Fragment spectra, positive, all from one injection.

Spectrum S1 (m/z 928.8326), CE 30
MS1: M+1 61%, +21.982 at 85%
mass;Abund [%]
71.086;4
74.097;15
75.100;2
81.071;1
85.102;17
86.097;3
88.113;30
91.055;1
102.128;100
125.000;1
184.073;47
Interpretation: Fragments with one fitting formula: 102.128 C6H16N+, 88.113 C5H14N+, 85.102 C6H13+, 74.097 C4H12N+. Observed at 27.6 min.

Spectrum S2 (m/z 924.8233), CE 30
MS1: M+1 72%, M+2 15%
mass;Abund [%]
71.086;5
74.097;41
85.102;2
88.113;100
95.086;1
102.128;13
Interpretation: Fragments with one fitting formula: 102.128 C6H16N+, 88.113 C5H14N+, 74.097 C4H12N+. Observed at 27.3 min.

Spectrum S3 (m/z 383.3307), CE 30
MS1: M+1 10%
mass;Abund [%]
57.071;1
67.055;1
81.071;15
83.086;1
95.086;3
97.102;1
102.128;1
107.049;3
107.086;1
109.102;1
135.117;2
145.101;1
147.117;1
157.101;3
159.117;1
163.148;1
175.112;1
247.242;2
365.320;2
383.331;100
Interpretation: Tentatively 3,5-cholestadien-7-one, CC(C)CCCC(C)C1CCC2C3C(=O)C=C4C=CCCC4(C)C3CCC12C or a related isomer (C27H42O, [M+H]+). Confidence 0.50. Observed at 27.5 min.
Peaks: m/z 57.071 C4H9+ | m/z 67.055 C5H7+ | m/z 81.071 C6H9+ | m/z 83.086 C6H11+ | m/z 95.086 C7H11+ | m/z 97.102 C7H13+ | m/z 107.049 C7H7O+ | m/z 107.086 C8H11+ | m/z 109.102 C8H13+ | m/z 135.117 C10H15+ | m/z 145.101 C11H13+ | m/z 147.117 C11H15+ | m/z 157.101 C12H13+ | m/z 159.117 C12H15+ | m/z 163.148 C12H19+ | m/z 175.112 C12H15O+ | m/z 247.242 C18H31+ (C9H12O lost) | m/z 365.320 C27H41+ (H2O lost) | m/z 383.331 C27H43O+ (precursor)
Chance of each structure: 3,5-cholestadien-7-one, CC(C)CCCC(C)C1CCC2C3C(=O)C=C4C=CCCC4(C)C3CCC12C as [M+H]+ (31%) | CC(C)CCCC(C)C1CCC2C3=CC=C4CC(=O)CCC4(C)C3CCC21C as [M+H]+ (13%) | 7-Oxocholesterol, CC(C)CCCC(C)C1CCC2C3C(=O)C=C4CC(O)CCC4(C)C3CCC12C as [M+H-H2O]+ (4%) | CC(C)CCCC(C)C1CCC2C3C(C=O)=C4C=CCCC4(C)C3CCC12C as [M+H]+ (4%) | something else (48%)

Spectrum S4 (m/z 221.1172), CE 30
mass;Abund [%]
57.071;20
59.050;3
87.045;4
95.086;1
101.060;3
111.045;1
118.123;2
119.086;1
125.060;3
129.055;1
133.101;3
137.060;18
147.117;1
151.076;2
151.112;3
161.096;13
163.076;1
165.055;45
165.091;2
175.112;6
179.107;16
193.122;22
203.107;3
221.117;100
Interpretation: Likely formula C13H16O3 ([M+H]+, ion C13H17O3+). Confidence 0.80. Observed at 27.6 min.
Peaks: m/z 57.071 C4H9+ (C9H8O3 lost) | m/z 59.050 C3H7O+ (C10H10O2 lost) | m/z 87.045 C4H7O2+ (C9H10O lost) | m/z 101.060 C5H9O2+ (C8H8O lost) | m/z 125.060 C7H9O2+ (C6H8O lost) | m/z 133.101 C10H13+ (C3H4O3 lost) | m/z 137.060 C8H9O2+ (C5H8O lost) | m/z 151.112 C10H15O+ (C3H2O2 lost) | m/z 161.096 C11H13O+ (C2H4O2 lost) | m/z 165.055 C9H9O3+ (C4H8 lost) | m/z 175.112 C12H15O+ (CH2O2 lost) | m/z 179.107 C11H15O2+ (C2H2O lost) | m/z 193.122 C12H17O2+ (CO lost) | m/z 203.107 C13H15O2+ (H2O lost) | m/z 221.117 C13H17O3+ (precursor)

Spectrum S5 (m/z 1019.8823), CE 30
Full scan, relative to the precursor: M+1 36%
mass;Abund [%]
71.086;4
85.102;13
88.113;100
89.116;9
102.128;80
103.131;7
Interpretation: Fragments with one fitting formula: 102.128 C6H16N+, 88.113 C5H14N+, 85.102 C6H13+. Observed at 27.6 min.

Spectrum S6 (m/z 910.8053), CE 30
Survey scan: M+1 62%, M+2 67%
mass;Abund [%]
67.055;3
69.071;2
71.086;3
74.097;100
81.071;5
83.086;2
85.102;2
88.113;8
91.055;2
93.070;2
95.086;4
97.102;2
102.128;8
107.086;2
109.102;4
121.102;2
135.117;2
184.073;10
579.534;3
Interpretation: Fragments with one fitting formula: 102.128 C6H16N+, 88.113 C5H14N+, 74.097 C4H12N+. Observed at 27.3 min.

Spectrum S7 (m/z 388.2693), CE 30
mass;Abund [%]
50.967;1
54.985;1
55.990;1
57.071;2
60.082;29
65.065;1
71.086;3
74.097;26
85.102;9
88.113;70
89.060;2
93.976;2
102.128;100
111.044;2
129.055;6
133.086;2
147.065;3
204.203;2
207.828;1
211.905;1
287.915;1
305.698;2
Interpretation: Ion formula probably C20H38NO6+. Confidence 0.81. Observed at 27.3 min.
Peaks: m/z 85.102 C6H13+ | m/z 129.055 C6H9O3+

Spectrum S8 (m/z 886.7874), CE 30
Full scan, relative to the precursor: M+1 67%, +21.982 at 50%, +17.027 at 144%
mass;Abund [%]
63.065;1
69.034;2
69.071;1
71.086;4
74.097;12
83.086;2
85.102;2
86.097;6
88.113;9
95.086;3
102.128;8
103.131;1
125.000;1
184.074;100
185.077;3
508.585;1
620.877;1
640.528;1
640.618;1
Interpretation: Fragments with one fitting formula: 102.128 C6H16N+, 88.113 C5H14N+, 86.097 C5H12N+, 74.097 C4H12N+. Observed at 27.3 min.

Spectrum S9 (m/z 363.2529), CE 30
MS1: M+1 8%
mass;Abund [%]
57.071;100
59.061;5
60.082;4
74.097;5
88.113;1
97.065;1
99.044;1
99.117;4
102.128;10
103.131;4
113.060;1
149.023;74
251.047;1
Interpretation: Tentatively Diheptyl phthalate, CCCCCCCOC(=O)c1ccccc1C(=O)OCCCCCCC or a related isomer (C22H34O4, [M+H]+). Likely class: Benzene and substituted derivatives. Confidence 0.64. Observed at 27.4 min.
Peaks: m/z 57.071 C4H9+ | m/z 99.117 C7H15+ | m/z 149.023 C8H5O3+
Chance of each structure for C22H34O4 [M+H]+: Diisoheptyl phthalate, CC(C)CCCCOC(=O)c1ccccc1C(=O)OCCCCC(C)C (30%) | Diheptyl phthalate, CCCCCCCOC(=O)c1ccccc1C(=O)OCCCCCCC (13%) | bis(4,4-dimethylpentyl) benzene-1,2-dicarboxylate, CC(C)(C)CCCOC(=O)c1ccccc1C(=O)OCCCC(C)(C)C (8%) | bis(2-ethylpentyl) benzene-1,2-dicarboxylate, CCCC(CC)COC(=O)c1ccccc1C(=O)OCC(CC)CCC (5%) | bis(4-methylhexyl) benzene-1,2-dicarboxylate, CCC(C)CCCOC(=O)c1ccccc1C(=O)OCCCC(C)CC (5%) | something else (39%)

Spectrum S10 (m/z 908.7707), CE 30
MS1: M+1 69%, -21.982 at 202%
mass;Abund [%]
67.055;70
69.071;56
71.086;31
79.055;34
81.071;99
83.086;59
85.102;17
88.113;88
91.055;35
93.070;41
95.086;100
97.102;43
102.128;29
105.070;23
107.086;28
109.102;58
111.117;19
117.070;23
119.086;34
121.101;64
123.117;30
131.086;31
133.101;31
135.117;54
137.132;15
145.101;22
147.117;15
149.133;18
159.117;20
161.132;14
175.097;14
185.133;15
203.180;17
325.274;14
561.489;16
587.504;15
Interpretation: Ion formula C58H102NO6+; adduct and structure open. A better scan would help confirm this. Confidence 0.98. Observed at 27.4 min.
Peaks: m/z 67.055 C5H7+ | m/z 69.071 C5H9+ | m/z 71.086 C5H11+ | m/z 79.055 C6H7+ | m/z 81.071 C6H9+ | m/z 83.086 C6H11+ | m/z 85.102 C6H13+ | m/z 91.055 C7H7+ | m/z 93.070 C7H9+ | m/z 95.086 C7H11+ | m/z 97.102 C7H13+ | m/z 105.070 C8H9+ | m/z 107.086 C8H11+ | m/z 109.102 C8H13+ | m/z 111.117 C8H15+ | m/z 117.070 C9H9+ | m/z 119.086 C9H11+ | m/z 121.101 C9H13+ | m/z 123.117 C9H15+ | m/z 131.086 C10H11+ | m/z 133.101 C10H13+ | m/z 135.117 C10H15+ | m/z 137.132 C10H17+ | m/z 145.101 C11H13+ | m/z 147.117 C11H15+ | m/z 149.133 C11H17+ | m/z 159.117 C12H15+ | m/z 161.132 C12H17+ | m/z 175.097 C8H15O4+ | m/z 185.133 C14H17+ | m/z 203.180 C15H23+ | m/z 325.274 C20H37O3+ | m/z 561.489 C36H65O4+ | m/z 587.504 C38H67O4+

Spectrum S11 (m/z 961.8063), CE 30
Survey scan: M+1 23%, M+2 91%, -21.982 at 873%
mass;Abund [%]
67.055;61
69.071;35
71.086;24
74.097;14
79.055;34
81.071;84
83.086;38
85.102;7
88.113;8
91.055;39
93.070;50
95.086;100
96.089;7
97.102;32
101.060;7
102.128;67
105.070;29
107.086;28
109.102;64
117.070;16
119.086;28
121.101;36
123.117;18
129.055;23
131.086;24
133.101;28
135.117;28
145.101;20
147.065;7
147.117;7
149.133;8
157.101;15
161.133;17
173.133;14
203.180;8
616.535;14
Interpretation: Ion formula C62H106NO6+; adduct and structure open. The selected precursor is its M+1 isotope peak. Confidence 0.95. Observed at 27.6 min.

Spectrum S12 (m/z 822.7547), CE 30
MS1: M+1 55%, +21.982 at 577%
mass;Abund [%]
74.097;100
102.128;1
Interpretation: Ion formula probably C51H100NO6+. Confidence 0.87. Observed at 27.3 min.
Peaks: m/z 74.097 C4H12N+

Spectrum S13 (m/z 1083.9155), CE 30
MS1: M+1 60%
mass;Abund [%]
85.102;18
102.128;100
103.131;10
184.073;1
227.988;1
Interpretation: Fragments with one fitting formula: 102.128 C6H16N+, 85.102 C6H13+. Observed at 27.6 min.

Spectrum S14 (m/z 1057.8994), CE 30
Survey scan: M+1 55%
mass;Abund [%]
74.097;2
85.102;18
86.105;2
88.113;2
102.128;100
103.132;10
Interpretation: Fragments with one fitting formula: 102.128 C6H16N+, 85.102 C6H13+. Observed at 27.6 min.

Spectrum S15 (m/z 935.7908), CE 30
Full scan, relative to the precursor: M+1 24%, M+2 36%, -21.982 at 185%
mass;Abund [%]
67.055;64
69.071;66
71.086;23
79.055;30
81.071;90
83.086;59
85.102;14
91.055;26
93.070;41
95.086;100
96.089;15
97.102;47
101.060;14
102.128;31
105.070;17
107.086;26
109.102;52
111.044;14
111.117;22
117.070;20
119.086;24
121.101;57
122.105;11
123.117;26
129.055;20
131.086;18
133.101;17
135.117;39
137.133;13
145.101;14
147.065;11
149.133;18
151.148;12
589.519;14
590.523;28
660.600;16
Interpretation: Ion formula C60H104NO6+; adduct and structure open. The selected precursor is its M+1 isotope peak. Confidence 0.96. Observed at 27.5 min.

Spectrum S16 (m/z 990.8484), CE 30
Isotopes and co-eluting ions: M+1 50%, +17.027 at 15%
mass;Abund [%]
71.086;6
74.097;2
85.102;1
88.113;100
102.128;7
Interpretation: Ion formula probably C64H112NO6+. Confidence 0.83. Observed at 27.3 min.
Peaks: m/z 71.086 C5H11+

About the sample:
Species: Homo sapiens
MS platform: Thermo Q Exactive Orbitrap
Extract: methanol/MTBE/water lipid extraction (upper MTBE phase)
Material: pancreatic cancer cells
Strain: MiaPaCa-2
Run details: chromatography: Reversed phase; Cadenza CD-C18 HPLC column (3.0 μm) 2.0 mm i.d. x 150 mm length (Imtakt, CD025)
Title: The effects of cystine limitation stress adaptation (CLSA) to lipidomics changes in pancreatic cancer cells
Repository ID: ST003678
